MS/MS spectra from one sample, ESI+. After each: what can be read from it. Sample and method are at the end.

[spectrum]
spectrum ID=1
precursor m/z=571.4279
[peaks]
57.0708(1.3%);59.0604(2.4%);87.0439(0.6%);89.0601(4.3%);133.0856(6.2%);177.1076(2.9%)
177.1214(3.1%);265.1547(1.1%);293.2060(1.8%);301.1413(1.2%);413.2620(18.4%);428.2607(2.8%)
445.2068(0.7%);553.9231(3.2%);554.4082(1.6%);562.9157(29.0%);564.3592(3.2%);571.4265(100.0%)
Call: By mass alone: 89.0601 C4H9O2+, 59.0604 C2H7N2+. No formula scored well. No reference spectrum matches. Retention time: 3.6 min.

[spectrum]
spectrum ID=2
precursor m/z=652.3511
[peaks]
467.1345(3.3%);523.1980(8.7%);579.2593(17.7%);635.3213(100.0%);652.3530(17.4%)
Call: Ion formula probably C34H56NO7P2+. (p = 0.57). Retention time: 3.7 min.
Peak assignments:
  m/z 652.3530 C34H56NO7P2+ (precursor)
  m/z 635.3213 C34H53O7P2+ loss of NH3
  m/z 579.2593 C30H45O7P2+ loss of C4H11N
  m/z 523.1980 C26H37O7P2+ loss of C8H19N

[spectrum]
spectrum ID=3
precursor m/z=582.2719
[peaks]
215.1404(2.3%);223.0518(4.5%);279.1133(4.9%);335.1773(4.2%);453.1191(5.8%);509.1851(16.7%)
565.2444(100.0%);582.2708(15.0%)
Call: Ion formula probably C29H46NO7P2+. (p = 0.59). Retention time: 3.4 min.
Peak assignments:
  m/z 582.2708 C29H46NO7P2+ (precursor)
  m/z 565.2444 C29H43O7P2+ loss of NH3
  m/z 509.1851 C25H35O7P2+ loss of C4H11N
  m/z 453.1191 C21H27O7P2+ loss of C8H19N
  m/z 279.1133 C15H20O3P+
  m/z 223.0518 C11H12O3P+

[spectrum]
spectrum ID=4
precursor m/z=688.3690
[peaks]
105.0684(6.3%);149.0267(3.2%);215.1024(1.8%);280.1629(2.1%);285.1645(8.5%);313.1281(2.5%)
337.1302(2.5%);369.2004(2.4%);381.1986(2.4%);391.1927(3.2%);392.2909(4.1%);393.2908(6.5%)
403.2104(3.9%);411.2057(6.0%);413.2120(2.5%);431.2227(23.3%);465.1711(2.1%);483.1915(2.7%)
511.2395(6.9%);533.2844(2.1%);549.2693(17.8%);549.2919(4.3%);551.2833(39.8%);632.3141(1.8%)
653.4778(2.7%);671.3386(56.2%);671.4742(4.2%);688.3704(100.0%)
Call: Mass differences fit NH3 to 671.3386. No formula scored well. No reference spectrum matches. Retention time: 3.6 min.

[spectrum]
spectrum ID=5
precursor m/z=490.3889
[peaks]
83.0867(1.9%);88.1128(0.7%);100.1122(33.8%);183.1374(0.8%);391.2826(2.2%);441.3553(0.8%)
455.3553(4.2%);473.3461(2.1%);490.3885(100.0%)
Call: C30H52NO4+; most likely C30H51NO4 as [M+H]+. No structure assigned. (p = 0.86). Retention time: 3.8 min.
Peak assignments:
  m/z 490.3885 C30H52NO4+ (precursor)
  m/z 391.2826 C24H39O4+ loss of C6H13N
  m/z 100.1122 C6H14N+

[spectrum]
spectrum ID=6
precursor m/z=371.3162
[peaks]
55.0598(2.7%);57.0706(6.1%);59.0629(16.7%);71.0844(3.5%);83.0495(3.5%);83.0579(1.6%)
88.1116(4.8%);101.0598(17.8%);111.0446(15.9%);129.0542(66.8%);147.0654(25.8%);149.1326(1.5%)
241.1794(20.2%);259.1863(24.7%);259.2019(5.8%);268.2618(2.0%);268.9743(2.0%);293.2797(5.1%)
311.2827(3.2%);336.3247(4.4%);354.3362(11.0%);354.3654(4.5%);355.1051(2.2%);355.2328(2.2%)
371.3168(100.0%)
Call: Tentatively Di(2-ethylhexyl) adipate, CCCCC(CC)COC(=O)CCCCC(=O)OCC(CC)CCCC (C22H42O4, [M+H]+). Likely class: Fatty Acyls. (p = 0.56). Retention time: 3.6 min.
Possible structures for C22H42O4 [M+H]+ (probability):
  Di(2-ethylhexyl) adipate, CCCCC(CC)COC(=O)CCCCC(=O)OCC(CC)CCCC 0.56
  Dioctyl adipate, CCCCCCCCOC(=O)CCCCC(=O)OCCCCCCCC 0.12
  bis(6-methylheptyl) hexanedioate, CC(C)CCCCCOC(=O)CCCCC(=O)OCCCCCC(C)C 0.04
  not listed 0.28
Peak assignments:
  m/z 371.3168 C22H43O4+ (precursor)
  m/z 241.1794 C14H25O3+ loss of C8H18O
  m/z 147.0654 C6H11O4+
  m/z 129.0542 C6H9O3+
  m/z 111.0446 C6H7O2+
  m/z 101.0598 C5H9O2+
  m/z 83.0495 C5H7O+
  m/z 71.0844 C5H11+
  m/z 57.0706 C4H9+

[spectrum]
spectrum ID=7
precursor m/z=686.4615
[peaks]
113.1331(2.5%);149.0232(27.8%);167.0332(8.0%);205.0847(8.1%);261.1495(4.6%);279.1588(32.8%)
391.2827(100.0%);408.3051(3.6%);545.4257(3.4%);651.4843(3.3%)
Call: Ranked ion formulas (unconfirmed): C40H64NO8+ 0.28. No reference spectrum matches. Retention time: 3.7 min.

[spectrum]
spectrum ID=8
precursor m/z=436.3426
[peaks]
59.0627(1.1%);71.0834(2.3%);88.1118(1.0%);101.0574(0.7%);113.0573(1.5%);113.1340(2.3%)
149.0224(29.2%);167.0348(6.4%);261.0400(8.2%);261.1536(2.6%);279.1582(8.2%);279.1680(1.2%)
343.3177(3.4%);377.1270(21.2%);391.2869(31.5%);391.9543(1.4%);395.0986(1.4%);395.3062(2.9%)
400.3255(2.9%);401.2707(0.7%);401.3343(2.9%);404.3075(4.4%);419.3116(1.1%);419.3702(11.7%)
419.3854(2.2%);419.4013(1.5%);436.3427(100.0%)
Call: Ion formula probably C26H46NO4+. A better scan would help confirm this. Retention time: 3.4 min.

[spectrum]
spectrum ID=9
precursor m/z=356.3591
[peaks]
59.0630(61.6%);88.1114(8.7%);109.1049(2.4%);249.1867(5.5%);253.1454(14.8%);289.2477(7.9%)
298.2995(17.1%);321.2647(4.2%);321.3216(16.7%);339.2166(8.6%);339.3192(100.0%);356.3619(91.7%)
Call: Mass differences fit H2O + NH3 to 321.3216. By mass alone: 88.1114 C5H14N+. No formula scored well. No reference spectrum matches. Retention time: 3.7 min.

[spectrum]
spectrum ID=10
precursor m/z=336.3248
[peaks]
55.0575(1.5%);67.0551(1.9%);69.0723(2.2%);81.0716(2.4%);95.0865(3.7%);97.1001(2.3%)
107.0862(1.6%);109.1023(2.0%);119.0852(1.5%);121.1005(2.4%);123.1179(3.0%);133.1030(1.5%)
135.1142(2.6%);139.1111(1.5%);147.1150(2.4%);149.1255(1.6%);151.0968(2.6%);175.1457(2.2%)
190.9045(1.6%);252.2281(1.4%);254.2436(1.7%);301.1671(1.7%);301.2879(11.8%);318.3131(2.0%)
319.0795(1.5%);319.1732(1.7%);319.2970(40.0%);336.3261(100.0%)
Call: Ion formula C22H42NO+; adduct and structure open. A better scan would help confirm this. (p = 0.92). Retention time: 3.8 min.
Peak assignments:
  m/z 336.3261 C22H42NO+ (precursor)
  m/z 319.2970 C22H39O+ loss of NH3
  m/z 318.3131 C22H40N+ loss of H2O
  m/z 301.2879 C22H37+ loss of H2O + NH3
  m/z 121.1005 C9H13+
  m/z 107.0862 C8H11+
  m/z 97.1001 C7H13+

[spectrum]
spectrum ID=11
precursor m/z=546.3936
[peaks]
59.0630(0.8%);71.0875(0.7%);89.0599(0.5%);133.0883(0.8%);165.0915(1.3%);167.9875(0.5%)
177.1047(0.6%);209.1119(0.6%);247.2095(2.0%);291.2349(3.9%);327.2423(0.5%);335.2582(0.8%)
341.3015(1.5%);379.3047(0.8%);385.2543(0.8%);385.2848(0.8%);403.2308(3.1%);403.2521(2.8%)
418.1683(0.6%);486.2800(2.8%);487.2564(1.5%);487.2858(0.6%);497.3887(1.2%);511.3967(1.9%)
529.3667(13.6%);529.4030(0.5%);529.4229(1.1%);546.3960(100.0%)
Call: Mass differences fit NH3 to 529.3667. By mass alone: 165.0915 C10H13O2+. No formula scored well. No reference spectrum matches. Retention time: 3.7 min.

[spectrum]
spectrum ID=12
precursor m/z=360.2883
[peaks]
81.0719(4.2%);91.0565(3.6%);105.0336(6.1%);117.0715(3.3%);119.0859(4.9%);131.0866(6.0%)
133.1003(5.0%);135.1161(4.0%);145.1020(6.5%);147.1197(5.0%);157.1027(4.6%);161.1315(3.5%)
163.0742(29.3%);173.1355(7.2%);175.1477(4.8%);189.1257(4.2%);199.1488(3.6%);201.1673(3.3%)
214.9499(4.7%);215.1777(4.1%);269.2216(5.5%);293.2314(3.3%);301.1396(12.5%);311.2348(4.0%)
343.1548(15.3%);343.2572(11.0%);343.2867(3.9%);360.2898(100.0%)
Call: Ion formula probably C23H38NO2+. A better scan would help confirm this. Retention time: 3.7 min.

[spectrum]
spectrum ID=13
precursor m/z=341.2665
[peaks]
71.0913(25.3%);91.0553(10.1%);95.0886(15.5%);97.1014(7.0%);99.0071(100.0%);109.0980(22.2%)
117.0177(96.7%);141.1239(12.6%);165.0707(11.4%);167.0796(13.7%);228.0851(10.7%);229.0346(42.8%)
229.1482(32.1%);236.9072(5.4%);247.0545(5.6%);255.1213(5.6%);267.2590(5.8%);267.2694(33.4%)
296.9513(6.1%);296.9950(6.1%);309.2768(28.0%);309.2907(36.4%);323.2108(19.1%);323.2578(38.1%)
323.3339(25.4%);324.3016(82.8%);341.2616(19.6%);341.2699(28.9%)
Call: Ion formula probably C20H37O4+. Retention time: 3.4 min.

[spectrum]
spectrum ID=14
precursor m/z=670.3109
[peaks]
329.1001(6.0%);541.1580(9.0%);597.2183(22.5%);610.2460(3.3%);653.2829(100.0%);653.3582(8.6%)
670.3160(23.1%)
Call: Mass differences fit NH3 to 653.2829. Ranked ion formulas (unconfirmed): C38H44N3O8+ 0.40. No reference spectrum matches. Retention time: 3.7 min.

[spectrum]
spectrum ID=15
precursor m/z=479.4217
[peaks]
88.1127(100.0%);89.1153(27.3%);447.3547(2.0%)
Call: By mass alone: 88.1127 C5H14N+. Ranked ion formulas (unconfirmed): C29H55N2O3+ 0.21. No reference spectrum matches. Retention time: 3.6 min.

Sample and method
Study design: Tibialis anterior muscle from wild type mice and mdx/mTR mice, a model of muscular dystrophy, was profiled by metabolomics and shotgun lipidomics. The two genotype groups (6 mice each) are compared.
This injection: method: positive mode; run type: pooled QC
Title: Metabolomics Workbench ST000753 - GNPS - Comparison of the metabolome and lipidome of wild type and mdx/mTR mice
